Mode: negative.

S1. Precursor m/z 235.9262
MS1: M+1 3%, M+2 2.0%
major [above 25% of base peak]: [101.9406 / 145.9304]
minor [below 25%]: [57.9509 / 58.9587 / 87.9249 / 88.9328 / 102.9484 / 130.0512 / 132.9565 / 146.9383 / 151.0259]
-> Likely inorganic or metal-containing ion. Observed at 2.5 min. CE 35.

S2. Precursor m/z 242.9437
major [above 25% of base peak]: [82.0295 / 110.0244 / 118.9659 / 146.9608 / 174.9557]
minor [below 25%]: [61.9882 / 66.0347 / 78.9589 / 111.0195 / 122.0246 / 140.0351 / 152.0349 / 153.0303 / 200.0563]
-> No confident match or formula. The spectrum may be mixed. Observed at 2.4 min. CE 35.

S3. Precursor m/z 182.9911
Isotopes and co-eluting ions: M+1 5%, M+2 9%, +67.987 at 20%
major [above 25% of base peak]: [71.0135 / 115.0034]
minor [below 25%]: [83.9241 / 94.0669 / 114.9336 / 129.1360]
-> [M-H+HCOONa]- of C4H4O4; best candidate, uncertain: Fumaric acid, O=C(O)C=CC(=O)O. Another ion of the same compound would help confirm this. Observed at 2.4 min. CE 35.

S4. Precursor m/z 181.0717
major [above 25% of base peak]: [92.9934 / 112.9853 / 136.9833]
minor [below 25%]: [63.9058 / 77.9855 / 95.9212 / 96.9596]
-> Tentative composition C6H13O6-. Much of the strong signal is not assigned to this ion. The spectrum may be mixed. Observed at 2.5 min. CE 35.

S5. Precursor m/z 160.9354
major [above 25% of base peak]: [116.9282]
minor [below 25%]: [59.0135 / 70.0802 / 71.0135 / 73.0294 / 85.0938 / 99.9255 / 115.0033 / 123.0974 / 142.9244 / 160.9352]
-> Reads as iron adduct ion (FeCH3N3OS-). Observed at 2.5 min. CE 35.

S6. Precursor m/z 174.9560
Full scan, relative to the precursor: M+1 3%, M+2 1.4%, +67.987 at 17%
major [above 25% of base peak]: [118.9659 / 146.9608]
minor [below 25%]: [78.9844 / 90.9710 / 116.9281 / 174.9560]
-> Reads as calcium adduct ion (CaC3H3O6-). Observed at 2.5 min. CE 35.

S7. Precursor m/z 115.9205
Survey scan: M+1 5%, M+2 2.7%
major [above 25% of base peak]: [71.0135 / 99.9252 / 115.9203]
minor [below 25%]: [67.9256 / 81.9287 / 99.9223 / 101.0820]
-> Likely inorganic or metal-containing ion. Observed at 2.5 min. CE 35.

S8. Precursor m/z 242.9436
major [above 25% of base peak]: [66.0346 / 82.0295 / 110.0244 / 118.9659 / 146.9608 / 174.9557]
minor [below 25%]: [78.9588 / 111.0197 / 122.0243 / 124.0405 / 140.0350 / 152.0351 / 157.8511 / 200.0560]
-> Unknown. The spectrum may be mixed. Observed at 2.5 min. CE 35.

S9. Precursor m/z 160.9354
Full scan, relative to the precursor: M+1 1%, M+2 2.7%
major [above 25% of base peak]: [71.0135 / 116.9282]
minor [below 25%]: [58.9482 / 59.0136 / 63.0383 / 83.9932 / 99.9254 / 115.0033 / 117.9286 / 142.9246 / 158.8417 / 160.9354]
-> Reads as iron adduct ion (FeCH3N3OS-). Observed at 2.4 min. CE 35.

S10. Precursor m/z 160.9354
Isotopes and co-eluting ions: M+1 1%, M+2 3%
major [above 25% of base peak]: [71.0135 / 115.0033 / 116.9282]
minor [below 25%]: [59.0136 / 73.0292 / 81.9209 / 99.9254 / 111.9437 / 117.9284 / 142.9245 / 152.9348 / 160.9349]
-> Reads as iron adduct ion (FeCH3N3OS-). Observed at 2.3 min. CE 35.

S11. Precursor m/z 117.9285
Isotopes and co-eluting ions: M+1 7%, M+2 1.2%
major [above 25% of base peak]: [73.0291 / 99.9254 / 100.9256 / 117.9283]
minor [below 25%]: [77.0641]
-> Likely inorganic or metal-containing ion. Observed at 2.4 min. CE 35.

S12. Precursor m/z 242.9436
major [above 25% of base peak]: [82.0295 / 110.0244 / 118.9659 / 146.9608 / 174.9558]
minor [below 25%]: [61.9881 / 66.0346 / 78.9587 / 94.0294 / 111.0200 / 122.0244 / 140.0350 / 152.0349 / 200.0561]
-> Unknown. The spectrum may be mixed. Observed at 2.3 min. CE 35.

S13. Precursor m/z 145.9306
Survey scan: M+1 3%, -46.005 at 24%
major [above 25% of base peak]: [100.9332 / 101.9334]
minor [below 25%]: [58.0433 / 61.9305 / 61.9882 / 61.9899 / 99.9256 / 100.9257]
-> Likely inorganic or metal-containing ion. Observed at 2.5 min. CE 35.

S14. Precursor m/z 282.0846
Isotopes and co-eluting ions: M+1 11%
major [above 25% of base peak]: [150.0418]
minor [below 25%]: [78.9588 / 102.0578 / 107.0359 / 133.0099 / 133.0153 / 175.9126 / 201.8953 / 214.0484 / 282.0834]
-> Precursor loses C5H8O4 to 150.0418. Likely Guanosine, Nc1nc2c(ncn2C2OC(CO)C(O)C2O)c(=O)[nH]1 (C10H13N5O5, [M-H]-). Observed at 2.4 min. CE 35.
Chance of each structure for C10H13N5O5 [M-H]-: 0.79 Guanosine, Nc1nc2c(ncn2C2OC(CO)C(O)C2O)c(=O)[nH]1; 0.21 other

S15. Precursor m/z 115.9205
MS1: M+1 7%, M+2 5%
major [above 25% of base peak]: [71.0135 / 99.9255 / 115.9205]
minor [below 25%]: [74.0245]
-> Likely inorganic or metal-containing ion. Observed at 2.3 min. CE 35.

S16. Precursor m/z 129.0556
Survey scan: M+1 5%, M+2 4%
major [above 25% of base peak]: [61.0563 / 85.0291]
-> Ion formula C6H9O3-; adduct and structure open. A better scan would help confirm this. Observed at 2.3 min. CE 35.
Chance of each structure for C6H10O3 [M-H]-: 0.23 2-Oxohexanoic acid, CCCCC(=O)C(=O)O; 0.77 other

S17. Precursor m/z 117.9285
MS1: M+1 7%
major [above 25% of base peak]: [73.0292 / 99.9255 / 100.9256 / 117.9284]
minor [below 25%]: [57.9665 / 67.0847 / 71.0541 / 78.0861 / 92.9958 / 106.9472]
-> Likely inorganic or metal-containing ion. Observed at 2.3 min. CE 35.

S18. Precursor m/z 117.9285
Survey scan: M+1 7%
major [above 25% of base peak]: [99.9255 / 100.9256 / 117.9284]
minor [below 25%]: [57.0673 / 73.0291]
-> Likely inorganic or metal-containing ion. Observed at 2.5 min. CE 35.

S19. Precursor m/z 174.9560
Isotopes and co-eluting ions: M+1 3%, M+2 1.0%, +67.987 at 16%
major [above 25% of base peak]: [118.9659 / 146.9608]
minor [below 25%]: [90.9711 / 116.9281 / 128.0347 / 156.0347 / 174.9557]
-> Reads as calcium adduct ion (CaC3H3O6-). Observed at 2.3 min. CE 35.

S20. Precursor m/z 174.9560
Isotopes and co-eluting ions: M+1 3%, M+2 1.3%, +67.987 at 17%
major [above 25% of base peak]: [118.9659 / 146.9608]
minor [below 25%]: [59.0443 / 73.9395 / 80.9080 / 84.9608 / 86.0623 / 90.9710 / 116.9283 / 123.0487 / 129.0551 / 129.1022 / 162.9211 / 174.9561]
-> Reads as calcium adduct ion (CaC3H3O6-). Observed at 2.4 min. CE 35.

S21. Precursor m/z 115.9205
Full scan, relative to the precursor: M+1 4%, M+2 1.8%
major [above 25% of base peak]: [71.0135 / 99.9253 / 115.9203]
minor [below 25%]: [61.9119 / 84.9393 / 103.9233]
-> Likely inorganic or metal-containing ion. Observed at 2.4 min. CE 35.

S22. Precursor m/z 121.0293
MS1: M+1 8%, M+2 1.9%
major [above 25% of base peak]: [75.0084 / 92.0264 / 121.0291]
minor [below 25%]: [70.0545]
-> Tentative composition C7H5O2-. Observed at 2.5 min. CE 35.

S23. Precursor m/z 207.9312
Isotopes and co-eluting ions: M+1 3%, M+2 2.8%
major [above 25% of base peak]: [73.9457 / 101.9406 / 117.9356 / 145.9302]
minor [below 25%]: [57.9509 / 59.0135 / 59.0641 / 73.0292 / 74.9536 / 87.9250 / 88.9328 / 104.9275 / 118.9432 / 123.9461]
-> Likely inorganic or metal-containing ion. Observed at 2.5 min. CE 35.

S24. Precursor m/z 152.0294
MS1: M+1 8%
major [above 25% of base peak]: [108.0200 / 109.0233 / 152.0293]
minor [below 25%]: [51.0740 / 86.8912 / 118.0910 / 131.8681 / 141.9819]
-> Tentative composition C5H3N4O2-. What was isolated is the M+1 isotope of that ion. Observed at 2.4 min. CE 35.

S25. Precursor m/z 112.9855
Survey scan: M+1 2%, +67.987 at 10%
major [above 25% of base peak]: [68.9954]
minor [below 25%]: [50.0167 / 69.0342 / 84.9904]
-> Precursor loses CO to 84.9904, CO2 to 68.9954. Fragments: 84.9904 CF3O-, 68.9954 CF3-. Likely Trifluoroacetic acid, O=C(O)C(F)(F)F (C2HF3O2, [M-H]-). Likely class: Carboxylic acids and derivatives. Observed at 2.4 min. CE 35.
Chance of each structure for C2HF3O2 [M-H]-: 0.81 Trifluoroacetic acid, O=C(O)C(F)(F)F; 0.19 other

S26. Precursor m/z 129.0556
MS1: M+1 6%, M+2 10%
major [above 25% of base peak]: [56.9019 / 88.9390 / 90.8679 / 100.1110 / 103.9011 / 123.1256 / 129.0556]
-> Tentative composition C6H9O3-. A better scan would help confirm this. Much of the strong signal is not assigned to this ion. Observed at 2.4 min. CE 35.

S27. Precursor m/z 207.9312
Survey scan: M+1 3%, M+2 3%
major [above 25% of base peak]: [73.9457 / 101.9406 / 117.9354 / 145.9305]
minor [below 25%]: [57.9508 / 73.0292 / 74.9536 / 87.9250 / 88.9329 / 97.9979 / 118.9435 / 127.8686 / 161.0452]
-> Likely inorganic or metal-containing ion. Observed at 2.3 min. CE 35.

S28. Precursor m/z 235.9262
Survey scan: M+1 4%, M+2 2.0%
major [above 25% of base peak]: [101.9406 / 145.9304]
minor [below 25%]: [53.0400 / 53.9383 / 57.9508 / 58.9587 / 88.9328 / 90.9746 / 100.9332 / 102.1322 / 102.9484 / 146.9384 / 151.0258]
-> Likely inorganic or metal-containing ion. Observed at 2.4 min. CE 35.

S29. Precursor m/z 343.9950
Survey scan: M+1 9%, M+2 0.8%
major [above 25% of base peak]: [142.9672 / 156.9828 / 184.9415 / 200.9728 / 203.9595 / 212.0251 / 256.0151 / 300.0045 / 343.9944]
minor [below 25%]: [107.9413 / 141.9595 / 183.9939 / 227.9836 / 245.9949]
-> Likely inorganic or metal-containing ion. Observed at 2.4 min. CE 35.

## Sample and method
Sample origin: Homo sapiens
Instrument: Thermo Fusion Tribrid Orbitrap
Preparation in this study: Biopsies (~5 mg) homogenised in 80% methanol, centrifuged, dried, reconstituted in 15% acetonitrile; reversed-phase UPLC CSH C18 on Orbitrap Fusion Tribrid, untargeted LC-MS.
Material: colon biopsy
Clinical group: non-IBD control
Treatment: none (non-IBD control)
This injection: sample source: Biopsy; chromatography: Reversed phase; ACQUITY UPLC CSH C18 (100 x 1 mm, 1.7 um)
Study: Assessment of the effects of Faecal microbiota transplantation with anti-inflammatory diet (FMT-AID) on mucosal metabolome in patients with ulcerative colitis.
